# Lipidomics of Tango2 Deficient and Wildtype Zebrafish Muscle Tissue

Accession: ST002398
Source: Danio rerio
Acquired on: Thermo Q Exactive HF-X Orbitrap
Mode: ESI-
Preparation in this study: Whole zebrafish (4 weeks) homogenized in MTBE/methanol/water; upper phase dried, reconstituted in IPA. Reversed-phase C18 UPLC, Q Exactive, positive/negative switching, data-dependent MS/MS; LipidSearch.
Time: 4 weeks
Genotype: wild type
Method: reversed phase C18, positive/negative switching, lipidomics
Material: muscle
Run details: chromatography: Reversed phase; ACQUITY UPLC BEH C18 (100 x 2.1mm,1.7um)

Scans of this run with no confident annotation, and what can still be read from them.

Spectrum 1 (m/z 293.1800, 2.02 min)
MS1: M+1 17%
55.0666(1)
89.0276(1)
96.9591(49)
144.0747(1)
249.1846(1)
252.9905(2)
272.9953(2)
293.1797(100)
Ion C14H29O4S-, likely [M-H]- of C14H30O4S; structure open.

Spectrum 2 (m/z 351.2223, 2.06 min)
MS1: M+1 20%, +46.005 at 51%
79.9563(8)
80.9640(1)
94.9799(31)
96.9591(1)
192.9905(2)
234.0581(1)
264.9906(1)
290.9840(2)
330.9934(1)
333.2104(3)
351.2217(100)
Tentative composition C17H35O5S-. This ion alone may not settle the call.

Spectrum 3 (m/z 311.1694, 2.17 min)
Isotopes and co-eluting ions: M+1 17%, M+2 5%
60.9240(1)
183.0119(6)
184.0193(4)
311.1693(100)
Tentative composition C17H27O3S-.

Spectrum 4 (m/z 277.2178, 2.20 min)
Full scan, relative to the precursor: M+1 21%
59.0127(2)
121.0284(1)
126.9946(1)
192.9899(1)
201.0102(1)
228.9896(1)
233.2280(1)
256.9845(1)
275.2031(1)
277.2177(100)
Ion formula C18H29O2-; adduct and structure open.

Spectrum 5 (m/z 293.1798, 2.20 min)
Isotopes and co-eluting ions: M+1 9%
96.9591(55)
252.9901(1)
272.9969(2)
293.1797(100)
Ion C14H29O4S-, likely [M-H]- of C14H30O4S; structure open.

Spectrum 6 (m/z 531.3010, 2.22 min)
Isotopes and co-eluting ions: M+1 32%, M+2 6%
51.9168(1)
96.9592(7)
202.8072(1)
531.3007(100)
Tentative composition C27H47O8S-.

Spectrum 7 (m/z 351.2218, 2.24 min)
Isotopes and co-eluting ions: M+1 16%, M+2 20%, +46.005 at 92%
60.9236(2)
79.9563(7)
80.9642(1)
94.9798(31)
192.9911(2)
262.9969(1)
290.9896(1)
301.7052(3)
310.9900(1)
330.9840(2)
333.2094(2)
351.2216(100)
Tentative composition C17H35O5S-. This ion alone may not settle the call.

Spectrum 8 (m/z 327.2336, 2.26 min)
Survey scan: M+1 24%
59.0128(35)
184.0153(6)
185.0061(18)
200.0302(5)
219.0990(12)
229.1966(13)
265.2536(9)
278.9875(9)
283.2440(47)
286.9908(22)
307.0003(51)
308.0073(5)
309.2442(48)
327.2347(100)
Tentative composition C22H31O2-. Possibly formed in the source.

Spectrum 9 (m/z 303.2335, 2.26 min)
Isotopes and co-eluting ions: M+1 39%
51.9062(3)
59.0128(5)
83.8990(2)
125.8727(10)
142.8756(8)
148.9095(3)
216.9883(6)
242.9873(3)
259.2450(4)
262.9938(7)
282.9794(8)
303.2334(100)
Ion formula C20H31O2-; adduct and structure open.

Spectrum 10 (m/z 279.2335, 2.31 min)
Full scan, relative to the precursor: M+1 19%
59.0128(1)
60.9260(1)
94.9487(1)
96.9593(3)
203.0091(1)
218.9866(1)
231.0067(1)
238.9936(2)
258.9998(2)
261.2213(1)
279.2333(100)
Tentative composition C18H31O2-. Possibly formed in the source.

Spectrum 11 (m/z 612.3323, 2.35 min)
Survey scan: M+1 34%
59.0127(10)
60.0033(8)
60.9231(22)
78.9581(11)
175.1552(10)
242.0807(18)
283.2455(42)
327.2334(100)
A weak lead: LPC 22:6, C30H50NO7P, [M+HCOO]-.
Annotated peaks: 327.2334 C22H31O2-; 242.0807 C7H17NO6P-

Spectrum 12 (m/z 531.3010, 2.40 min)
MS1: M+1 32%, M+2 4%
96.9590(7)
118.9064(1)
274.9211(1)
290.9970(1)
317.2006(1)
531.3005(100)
Tentative composition C27H47O8S-.

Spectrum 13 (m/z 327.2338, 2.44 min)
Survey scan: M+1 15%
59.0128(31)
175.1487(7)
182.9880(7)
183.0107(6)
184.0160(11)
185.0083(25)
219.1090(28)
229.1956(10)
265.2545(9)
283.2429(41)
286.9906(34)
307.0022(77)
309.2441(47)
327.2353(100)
Tentative composition C22H31O2-.

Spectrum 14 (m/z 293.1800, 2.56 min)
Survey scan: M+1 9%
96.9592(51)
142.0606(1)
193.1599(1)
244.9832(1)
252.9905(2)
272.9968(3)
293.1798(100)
Ion C14H29O4S-, likely [M-H]- of C14H30O4S; structure open.

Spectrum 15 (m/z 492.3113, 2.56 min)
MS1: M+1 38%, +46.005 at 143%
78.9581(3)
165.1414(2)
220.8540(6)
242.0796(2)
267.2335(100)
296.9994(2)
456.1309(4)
Ion C24H47NO7P-, likely [M-H]- of C24H48NO7P; structure open.
Chance of each structure for C24H48NO7P [M-H]-: CCCCCCCC=CCCCCCCCC(=O)OCC(O)COP(=O)(O)OCCN(C)C (in silico), p=0.10; CCCCCCC1CC1CCCCCCCC(=O)OCC(O)COP(=O)(O)OCCN(C)C (in silico), p=0.05; other, p=0.85
Annotated peaks: 267.2335 C17H31O2-

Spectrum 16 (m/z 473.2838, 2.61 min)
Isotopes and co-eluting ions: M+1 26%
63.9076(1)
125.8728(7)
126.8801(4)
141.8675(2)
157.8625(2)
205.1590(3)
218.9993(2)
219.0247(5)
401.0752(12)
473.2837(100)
Tentative composition C28H42O4P-. This scan alone may not settle the call.

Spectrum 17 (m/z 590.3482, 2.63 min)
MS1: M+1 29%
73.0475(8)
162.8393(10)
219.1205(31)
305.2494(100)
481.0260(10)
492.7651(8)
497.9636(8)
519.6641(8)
A weak lead: LPC 20:3, C28H52NO7P, [M+HCOO]-.
Annotated peaks: 305.2494 C20H33O2-

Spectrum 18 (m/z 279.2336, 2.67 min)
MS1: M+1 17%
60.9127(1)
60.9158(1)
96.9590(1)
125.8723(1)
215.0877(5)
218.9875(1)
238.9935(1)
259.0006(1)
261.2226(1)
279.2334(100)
Ion C18H31O2-, likely [M-H]- of C18H32O2; structure open.

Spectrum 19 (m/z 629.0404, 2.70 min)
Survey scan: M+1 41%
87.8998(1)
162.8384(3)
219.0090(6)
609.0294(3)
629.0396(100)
Reads as inorganic or metal-containing ion. This scan alone may not settle the call.

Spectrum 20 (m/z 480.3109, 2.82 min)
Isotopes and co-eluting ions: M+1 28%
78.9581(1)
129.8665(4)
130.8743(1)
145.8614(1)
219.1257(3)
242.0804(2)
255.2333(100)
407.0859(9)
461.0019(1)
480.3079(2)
Ion C23H47NO7P-, likely [M-H]- of C23H48NO7P; structure open.
Chance of each structure for C23H48NO7P [M-H]-: CCCCCCCCCCCCCCCC(=O)OCC(O)COP(=O)(O)OCCN(C)C, p=0.30; other, p=0.70
Annotated peaks: 480.3079 precursor; 255.2333 C16H31O2-

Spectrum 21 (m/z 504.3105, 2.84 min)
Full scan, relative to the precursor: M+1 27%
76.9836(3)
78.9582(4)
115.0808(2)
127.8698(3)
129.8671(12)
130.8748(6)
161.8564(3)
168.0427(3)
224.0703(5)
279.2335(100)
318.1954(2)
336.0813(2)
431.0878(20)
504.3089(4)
Tentative composition C25H47NO7P-. This ion alone may not settle the call.
Annotated peaks: 504.3089 precursor; 279.2335 C18H31O2-; 224.0703 C7H15NO5P-

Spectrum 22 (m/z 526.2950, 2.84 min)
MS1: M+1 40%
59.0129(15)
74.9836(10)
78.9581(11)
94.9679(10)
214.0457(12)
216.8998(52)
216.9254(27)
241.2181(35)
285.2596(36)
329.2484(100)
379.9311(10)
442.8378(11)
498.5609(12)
Tentative composition C27H45NO7P-.

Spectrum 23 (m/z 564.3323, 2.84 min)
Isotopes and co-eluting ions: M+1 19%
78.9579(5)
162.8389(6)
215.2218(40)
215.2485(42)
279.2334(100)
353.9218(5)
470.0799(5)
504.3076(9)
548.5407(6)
Ion C27H51NO9P-, likely [M+HCOO]- of C26H50NO7P; structure open.
Annotated peaks: 279.2334 C18H31O2-

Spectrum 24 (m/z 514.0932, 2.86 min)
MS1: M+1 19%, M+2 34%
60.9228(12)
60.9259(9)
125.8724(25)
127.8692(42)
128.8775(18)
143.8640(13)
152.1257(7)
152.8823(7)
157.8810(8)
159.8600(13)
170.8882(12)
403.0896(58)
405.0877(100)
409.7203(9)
Reads as inorganic or metal-containing ion.

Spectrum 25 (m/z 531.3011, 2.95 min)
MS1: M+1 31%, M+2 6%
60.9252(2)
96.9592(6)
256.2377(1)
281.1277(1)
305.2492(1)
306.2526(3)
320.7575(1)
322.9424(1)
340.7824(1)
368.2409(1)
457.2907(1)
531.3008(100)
Tentative composition C27H47O8S-. This scan alone may not settle the call.

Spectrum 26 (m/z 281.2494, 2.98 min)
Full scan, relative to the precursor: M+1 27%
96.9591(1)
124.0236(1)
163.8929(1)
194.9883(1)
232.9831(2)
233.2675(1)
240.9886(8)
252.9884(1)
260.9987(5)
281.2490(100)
Tentative composition C18H33O2-.

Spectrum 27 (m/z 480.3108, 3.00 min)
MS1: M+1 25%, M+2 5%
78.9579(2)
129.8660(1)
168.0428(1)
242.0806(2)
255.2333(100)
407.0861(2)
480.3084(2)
Ion C23H47NO7P-, likely [M-H]- of C23H48NO7P; structure open.
Chance of each structure for C23H48NO7P [M-H]-: CCCCCCCCCCCCCCCC(=O)OCC(O)COP(=O)(O)OCCN(C)C, p=0.30; other, p=0.70
Annotated peaks: 480.3084 precursor; 255.2333 C16H31O2-

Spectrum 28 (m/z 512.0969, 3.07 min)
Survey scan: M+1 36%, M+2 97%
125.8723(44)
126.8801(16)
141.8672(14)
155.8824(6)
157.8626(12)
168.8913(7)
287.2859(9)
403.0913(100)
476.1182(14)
Reads as inorganic or metal-containing ion.

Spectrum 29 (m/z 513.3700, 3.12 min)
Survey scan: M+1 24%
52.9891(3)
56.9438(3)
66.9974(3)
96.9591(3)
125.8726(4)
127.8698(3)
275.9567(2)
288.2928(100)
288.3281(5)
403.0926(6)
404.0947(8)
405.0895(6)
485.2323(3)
Ranked ion formulas (unconfirmed): C31H49N2O4- (30% of fragment height).
